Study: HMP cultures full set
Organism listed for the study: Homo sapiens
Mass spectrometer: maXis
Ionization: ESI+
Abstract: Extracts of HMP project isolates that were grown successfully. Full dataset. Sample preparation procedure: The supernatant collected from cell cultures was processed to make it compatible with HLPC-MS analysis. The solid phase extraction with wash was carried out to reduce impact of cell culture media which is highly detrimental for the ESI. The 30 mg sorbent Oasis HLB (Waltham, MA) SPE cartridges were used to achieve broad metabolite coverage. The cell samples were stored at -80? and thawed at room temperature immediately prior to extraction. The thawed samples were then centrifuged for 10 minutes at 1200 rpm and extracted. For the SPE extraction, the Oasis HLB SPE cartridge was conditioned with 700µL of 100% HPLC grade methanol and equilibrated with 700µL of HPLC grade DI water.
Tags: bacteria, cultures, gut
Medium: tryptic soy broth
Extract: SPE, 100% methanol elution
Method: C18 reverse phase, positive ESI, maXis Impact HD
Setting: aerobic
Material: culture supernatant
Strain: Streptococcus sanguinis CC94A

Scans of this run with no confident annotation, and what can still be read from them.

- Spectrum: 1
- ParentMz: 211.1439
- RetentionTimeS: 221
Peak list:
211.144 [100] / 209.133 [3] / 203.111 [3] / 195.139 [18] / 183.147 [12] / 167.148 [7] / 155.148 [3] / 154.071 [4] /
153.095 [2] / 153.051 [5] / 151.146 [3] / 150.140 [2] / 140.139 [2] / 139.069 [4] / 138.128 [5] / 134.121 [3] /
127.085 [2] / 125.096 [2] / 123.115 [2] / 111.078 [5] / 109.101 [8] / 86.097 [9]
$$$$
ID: Tentative composition C11H19N2O2+.

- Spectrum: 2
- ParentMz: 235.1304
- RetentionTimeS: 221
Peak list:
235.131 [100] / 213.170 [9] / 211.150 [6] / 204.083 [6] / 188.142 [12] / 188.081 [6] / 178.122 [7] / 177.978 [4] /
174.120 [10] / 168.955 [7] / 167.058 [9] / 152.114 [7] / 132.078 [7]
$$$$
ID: Composition C12H20NaO3+; not identified further. Another ion of the same compound would help confirm this.

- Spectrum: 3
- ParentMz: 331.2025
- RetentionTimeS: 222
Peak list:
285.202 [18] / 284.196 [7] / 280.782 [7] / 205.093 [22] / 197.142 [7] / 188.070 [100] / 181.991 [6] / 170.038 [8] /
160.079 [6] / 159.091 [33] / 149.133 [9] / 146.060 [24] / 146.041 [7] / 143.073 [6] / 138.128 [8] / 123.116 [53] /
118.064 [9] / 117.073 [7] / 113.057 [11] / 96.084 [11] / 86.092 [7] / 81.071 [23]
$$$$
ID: Likely Trp-C8:0, CCCCCCCC(=O)NC(Cc1c[nH]c2ccccc12)C(=O)O or a close isomer (C19H26N2O3, [M+H]+). Class: Carboxylic acids and derivatives. (p = 0.75).
Candidates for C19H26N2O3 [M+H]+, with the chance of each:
- Trp-C8:0, CCCCCCCC(=O)NC(Cc1c[nH]c2ccccc12)C(=O)O, p=0.41
- 3-(1H-indol-3-yl)-2-(2-propylpentanoylamino)propanoic acid, CCCC(CCC)C(=O)NC(Cc1c[nH]c2ccccc12)C(=O)O, p=0.09
- something else, p=0.50
Assigned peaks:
- 118.064 C8H8N+
- 123.116 C9H15+
- 138.128 C9H16N+
- 146.060 C9H8NO+
- 149.133 C11H17+
- 159.091 C10H11N2+
- 188.070 C11H10NO2+

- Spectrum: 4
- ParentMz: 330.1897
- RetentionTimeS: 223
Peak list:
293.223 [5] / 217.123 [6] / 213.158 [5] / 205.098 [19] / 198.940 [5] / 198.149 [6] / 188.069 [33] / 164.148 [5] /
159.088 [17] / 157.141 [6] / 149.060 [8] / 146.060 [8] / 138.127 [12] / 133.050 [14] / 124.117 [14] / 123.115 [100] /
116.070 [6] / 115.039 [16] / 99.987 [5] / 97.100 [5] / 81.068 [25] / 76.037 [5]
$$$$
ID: Tentative composition C16H28NO6+. A better scan would help confirm this. Much of the strong signal is not assigned to this ion.

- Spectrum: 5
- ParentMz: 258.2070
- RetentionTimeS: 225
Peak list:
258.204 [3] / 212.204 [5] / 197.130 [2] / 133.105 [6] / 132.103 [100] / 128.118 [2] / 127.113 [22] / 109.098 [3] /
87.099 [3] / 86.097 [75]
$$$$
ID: Likely formula C14H27NO3 ([M+H]+, ion C14H28NO3+). A better scan would help confirm this. (p = 0.91).
Candidates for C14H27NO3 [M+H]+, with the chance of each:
- Leu-C8:0, CCCCCCCC(=O)NC(CC(C)C)C(=O)O, p=0.19
- 2-(3,5-dimethylhexanoylamino)hexanoic acid, CCCCC(NC(=O)CC(C)CC(C)C)C(=O)O, p=0.03
- something else, p=0.78
Assigned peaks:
- 86.097 C5H12N+
- 132.103 C6H14NO2+
- 258.204 precursor

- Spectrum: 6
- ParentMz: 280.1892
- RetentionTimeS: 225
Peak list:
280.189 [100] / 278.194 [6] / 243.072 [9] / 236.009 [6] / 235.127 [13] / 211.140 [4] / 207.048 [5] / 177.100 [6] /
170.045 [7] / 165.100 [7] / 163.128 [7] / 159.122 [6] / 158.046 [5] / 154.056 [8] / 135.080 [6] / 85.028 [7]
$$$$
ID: Tentative composition C14H27NNaO3+. Another ion of the same compound would help confirm this.

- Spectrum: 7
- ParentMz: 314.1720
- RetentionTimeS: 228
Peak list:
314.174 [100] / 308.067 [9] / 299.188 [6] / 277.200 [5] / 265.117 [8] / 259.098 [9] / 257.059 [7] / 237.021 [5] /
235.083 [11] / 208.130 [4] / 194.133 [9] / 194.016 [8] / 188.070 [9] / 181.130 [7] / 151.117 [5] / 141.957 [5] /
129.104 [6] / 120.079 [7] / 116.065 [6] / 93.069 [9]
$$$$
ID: Composition C17H25NNaO3+; not identified further. Another ion of the same compound would help confirm this.

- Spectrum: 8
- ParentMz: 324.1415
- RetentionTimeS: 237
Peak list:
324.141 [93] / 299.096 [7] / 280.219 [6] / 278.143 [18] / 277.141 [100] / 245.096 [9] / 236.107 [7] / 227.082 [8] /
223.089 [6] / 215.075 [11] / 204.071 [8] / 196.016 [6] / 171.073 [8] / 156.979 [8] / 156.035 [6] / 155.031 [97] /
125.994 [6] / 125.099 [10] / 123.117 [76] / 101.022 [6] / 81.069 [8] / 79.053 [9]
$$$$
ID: Likely formula C14H23NO6 ([M+Na]+, ion C14H23NNaO6+). A better scan would help confirm this. (p = 0.86).
Assigned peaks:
- 81.069 C6H9+
- 101.022 C4H5O3+
- 123.117 C9H15+
- 155.031 C5H8NaO4+
- 324.141 precursor

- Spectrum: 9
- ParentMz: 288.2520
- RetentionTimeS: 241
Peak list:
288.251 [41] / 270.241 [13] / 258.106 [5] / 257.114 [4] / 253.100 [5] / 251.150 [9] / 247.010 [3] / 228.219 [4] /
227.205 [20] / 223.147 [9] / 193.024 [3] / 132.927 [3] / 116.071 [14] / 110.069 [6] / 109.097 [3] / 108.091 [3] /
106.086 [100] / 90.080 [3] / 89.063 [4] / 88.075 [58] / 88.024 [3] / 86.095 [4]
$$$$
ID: [M+H]+ of C16H33NO3; a weak lead is Lauryl diethanolamide, CCCCCCCCCCCC(=O)N(CCO)CCO or something close to it. A better scan would help confirm this. (p = 0.56).
Candidates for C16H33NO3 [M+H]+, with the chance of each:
- Lauryl diethanolamide, CCCCCCCCCCCC(=O)N(CCO)CCO, p=0.56
- something else, p=0.44
Assigned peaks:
- 88.075 C4H10NO+
- 106.086 C4H12NO2+
- 116.071 C5H10NO2+
- 270.241 C16H32NO2+
- 288.251 precursor

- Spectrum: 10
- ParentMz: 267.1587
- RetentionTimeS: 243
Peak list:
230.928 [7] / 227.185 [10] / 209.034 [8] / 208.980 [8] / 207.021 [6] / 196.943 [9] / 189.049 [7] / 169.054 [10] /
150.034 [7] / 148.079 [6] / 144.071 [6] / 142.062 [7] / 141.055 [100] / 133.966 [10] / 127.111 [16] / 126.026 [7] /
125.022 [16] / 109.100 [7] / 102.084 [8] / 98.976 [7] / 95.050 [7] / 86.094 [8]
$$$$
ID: Likely formula C15H22O4 ([M+H]+, ion C15H23O4+). (p = 0.76).
Assigned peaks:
- 95.050 C6H7O+
- 109.100 C8H13+
- 125.022 C6H5O3+
- 127.111 C8H15O+
- 141.055 C7H9O3+

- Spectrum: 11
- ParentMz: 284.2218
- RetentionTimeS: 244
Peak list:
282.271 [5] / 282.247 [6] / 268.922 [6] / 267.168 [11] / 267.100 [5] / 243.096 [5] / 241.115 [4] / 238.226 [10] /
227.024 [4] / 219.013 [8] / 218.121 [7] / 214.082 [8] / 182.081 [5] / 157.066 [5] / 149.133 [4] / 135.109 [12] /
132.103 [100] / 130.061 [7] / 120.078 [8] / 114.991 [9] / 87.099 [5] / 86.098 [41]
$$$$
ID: Composition C16H30NO3+; not identified further.

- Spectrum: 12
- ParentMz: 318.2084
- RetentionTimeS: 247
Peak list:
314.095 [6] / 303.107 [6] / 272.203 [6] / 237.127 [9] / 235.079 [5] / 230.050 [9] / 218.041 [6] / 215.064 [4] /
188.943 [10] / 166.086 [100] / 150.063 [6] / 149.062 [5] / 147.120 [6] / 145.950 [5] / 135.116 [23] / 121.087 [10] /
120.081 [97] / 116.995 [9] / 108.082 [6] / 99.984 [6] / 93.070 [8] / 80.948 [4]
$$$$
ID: Composition C19H28NO3+; not identified further. A better scan would help confirm this. (p = 0.94).
Assigned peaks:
- 93.070 C7H9+
- 120.081 C8H10N+
- 135.116 C10H15+
- 166.086 C9H12NO2+
- 237.127 C17H17O+

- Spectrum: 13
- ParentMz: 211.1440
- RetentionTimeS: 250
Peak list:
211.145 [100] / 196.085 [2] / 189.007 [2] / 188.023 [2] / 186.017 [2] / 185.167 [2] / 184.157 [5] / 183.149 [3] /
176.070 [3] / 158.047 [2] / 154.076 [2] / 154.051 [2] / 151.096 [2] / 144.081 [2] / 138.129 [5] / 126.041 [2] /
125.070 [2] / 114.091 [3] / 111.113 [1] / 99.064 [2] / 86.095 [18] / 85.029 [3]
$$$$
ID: Likely formula C11H18N2O2 ([M+H]+, ion C11H19N2O2+).

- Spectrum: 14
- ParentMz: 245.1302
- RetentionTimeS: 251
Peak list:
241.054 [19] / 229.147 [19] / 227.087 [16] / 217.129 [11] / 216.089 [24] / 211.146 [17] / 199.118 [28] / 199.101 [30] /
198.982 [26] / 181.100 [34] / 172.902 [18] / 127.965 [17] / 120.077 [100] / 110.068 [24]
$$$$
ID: Composition C14H17N2O2+; not identified further. A better scan would help confirm this.

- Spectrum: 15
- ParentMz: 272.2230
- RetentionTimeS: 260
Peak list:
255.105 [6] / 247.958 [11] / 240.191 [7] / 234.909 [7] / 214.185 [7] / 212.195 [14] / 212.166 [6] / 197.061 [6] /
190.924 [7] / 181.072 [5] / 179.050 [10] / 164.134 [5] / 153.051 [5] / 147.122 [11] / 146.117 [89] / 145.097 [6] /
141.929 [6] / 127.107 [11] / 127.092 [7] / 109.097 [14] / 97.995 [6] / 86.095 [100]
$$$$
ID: Likely formula C15H29NO3 ([M+H]+, ion C15H30NO3+). Class: Carboxylic acids and derivatives. (p = 0.89).
Assigned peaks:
- 86.095 C5H12N+
- 146.117 C7H16NO2+

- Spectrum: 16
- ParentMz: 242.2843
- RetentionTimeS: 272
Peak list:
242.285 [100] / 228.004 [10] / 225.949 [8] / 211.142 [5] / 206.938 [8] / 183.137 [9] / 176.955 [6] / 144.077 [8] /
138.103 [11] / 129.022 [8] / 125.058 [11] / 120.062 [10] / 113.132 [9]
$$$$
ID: Composition C16H36N+; not identified further.

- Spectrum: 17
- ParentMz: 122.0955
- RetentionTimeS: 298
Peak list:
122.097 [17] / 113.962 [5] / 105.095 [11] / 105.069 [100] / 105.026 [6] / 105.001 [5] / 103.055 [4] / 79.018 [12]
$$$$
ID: Tentative composition C8H12N+. A better scan would help confirm this. (p = 0.90).
Assigned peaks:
- 105.069 C8H9+
- 122.097 precursor

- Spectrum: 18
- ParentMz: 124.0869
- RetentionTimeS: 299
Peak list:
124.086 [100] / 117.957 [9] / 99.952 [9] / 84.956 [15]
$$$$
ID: Likely formula C6H9N3 ([M+H]+, ion C6H10N3+).

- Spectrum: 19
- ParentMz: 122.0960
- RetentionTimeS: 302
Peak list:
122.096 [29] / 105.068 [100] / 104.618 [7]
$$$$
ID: Composition C8H12N+; not identified further. A better scan would help confirm this.

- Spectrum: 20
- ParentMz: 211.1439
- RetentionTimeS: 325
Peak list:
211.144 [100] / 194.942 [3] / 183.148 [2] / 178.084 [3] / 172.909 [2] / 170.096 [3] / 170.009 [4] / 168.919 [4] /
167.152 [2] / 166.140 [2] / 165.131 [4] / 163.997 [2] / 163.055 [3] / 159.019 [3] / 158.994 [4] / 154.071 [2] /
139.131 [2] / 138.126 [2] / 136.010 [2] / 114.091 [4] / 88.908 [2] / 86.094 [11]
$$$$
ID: Likely formula C11H18N2O2 ([M+H]+, ion C11H19N2O2+).

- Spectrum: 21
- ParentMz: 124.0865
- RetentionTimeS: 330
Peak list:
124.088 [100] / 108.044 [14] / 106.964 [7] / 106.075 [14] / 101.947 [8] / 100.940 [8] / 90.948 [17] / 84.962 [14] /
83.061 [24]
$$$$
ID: Tentative composition C6H10N3+.

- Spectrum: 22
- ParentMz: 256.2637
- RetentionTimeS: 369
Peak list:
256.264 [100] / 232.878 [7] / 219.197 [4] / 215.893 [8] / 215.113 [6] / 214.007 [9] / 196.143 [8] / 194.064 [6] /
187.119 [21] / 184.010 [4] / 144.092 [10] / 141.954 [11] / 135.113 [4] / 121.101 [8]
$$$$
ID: Tentative composition C16H34NO+. A better scan would help confirm this.
